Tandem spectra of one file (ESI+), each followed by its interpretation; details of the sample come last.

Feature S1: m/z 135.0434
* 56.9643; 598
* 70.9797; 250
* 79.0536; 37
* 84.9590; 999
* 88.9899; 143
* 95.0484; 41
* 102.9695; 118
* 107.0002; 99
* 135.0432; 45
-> Reads as calcium adduct ion (CaC2H11N2O2+). Estimated probability 0.84. Eluted at 10.2 min.

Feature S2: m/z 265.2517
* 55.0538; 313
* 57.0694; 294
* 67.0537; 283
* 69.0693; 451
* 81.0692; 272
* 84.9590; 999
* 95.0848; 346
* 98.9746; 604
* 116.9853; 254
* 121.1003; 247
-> Composition C18H33O+; not identified further. Estimated probability 0.96. Eluted at 10.2 min.
Annotated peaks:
  55.0538 C4H7+
  57.0694 C4H9+
  67.0537 C5H7+
  69.0693 C5H9+
  81.0692 C6H9+
  95.0848 C7H11+
  121.1003 C9H13+

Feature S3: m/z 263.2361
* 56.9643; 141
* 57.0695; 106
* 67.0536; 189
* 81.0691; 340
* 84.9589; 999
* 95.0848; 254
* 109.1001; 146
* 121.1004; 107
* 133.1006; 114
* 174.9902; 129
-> Composition C18H31O+; not identified further. Much of the strong signal is not assigned to this ion. Eluted at 10.2 min.

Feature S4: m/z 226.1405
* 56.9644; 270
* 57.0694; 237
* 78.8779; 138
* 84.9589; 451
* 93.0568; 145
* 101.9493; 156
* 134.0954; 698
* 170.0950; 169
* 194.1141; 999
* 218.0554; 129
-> Tentative composition C10H21NNaO3+. Another ion of the same compound would help confirm this. Estimated probability 0.66. Eluted at 10.2 min.
Annotated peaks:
  57.0694 C4H9+
  93.0568 C6H7N+•
  134.0954 C9H12N+ (CH9NaO3 lost)
  194.1141 C9H17NNaO2+ (CH4O lost)

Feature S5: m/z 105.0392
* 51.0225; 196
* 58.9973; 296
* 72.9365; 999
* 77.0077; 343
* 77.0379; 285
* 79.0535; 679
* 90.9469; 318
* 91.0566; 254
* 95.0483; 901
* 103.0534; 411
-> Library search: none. Formula: undetermined. Mass differences fit C2H4 to 77.0077, C2H6O to 58.9973. Eluted at 10.2 min.

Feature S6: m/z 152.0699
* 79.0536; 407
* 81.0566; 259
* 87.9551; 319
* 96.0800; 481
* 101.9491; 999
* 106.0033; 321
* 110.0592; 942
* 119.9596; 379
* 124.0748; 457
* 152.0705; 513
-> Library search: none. Formula: undetermined. Mass differences fit CO to 124.0748, C2H2O to 110.0592. Fragments with one fitting formula: 124.0748 C7H10NO+, 110.0592 C6H8NO+, 96.0800 C6H10N+, 79.0536 C6H7+. Eluted at 10.2 min.

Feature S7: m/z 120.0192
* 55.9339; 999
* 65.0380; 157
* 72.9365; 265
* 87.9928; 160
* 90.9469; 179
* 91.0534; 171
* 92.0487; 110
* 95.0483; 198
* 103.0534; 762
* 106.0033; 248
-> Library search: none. Formula: undetermined. Mass differences fit CH4O to 87.9928. Fragments with one fitting formula: 65.0380 C5H5+. Eluted at 10.2 min.

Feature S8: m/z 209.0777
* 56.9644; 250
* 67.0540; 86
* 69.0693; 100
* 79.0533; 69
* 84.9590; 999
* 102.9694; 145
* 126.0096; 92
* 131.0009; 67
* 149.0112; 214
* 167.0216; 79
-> Tentative composition C9H14NaO4+. Another ion of the same compound would help confirm this. Much of the strong signal is not assigned to this ion. Eluted at 10.2 min.

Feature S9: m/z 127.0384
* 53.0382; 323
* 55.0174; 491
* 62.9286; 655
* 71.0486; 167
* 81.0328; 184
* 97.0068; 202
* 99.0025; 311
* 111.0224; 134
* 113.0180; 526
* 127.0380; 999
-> Tentative composition C6H7O3+. Eluted at 10.2 min.

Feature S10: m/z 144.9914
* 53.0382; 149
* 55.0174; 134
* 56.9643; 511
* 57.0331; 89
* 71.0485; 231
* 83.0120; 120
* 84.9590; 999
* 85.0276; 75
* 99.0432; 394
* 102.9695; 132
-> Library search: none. Formula: undetermined. Fragments with one fitting formula: 83.0120 C4H3O2+. Eluted at 10.2 min.

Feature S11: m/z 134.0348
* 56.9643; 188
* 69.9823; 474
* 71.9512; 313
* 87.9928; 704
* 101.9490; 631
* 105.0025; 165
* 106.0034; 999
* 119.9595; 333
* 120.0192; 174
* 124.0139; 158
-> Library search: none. Formula: undetermined. Mass differences fit C2H4 to 106.0034, C2H6O to 87.9928. Eluted at 10.2 min.

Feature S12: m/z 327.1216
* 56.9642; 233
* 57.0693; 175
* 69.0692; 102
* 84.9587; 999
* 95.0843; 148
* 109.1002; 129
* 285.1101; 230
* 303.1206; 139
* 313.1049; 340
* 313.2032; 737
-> Tentative composition C19H19O5+. The call may need more than this one scan. Much of the strong signal is not assigned to this ion. Eluted at 10.2 min.

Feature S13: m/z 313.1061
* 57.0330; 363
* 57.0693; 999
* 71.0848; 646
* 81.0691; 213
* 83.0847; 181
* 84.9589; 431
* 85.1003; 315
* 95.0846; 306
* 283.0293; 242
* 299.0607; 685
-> Tentative composition C18H17O5+. The call may need more than this one scan. Estimated probability 0.76. Eluted at 10.2 min.
Possible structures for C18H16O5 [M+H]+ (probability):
  0.13 Puerol B, COc1ccc(C2=CC(=O)OC2Cc2ccc(O)cc2)c(O)c1
  0.05 COc1cc(O)ccc1C1=CC(=O)OC1Cc1ccc(O)cc1
  0.03 COC1=C(c2ccc(O)cc2)C(Cc2ccc(O)cc2)OC1=O
  0.79 none of these
Annotated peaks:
  57.0330 C3H5O+
  57.0693 C4H9+
  81.0691 C6H9+
  83.0847 C6H11+
  95.0846 C7H11+

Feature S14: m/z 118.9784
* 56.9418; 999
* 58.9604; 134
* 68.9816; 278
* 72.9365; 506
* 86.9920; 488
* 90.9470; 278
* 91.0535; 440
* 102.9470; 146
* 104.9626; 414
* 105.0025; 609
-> Reads as iron adduct ion (FeC2H7O2+). Estimated probability 0.97. Eluted at 10.2 min.

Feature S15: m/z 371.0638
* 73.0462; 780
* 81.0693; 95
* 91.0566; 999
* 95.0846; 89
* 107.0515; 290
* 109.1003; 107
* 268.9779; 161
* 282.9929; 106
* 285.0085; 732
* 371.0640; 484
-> Reads as siloxane background ion. Estimated probability 0.95. Eluted at 10.2 min.

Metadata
Species: Homo sapiens
Instrument: Orbitrap Fusion Lumos
Sample metadata: group: suite 1 material B; extract: cold ethanol protein precipitation; method: C18 HSS T3, positive mode; material: plasma (NIST RM 8231 suite)
Title: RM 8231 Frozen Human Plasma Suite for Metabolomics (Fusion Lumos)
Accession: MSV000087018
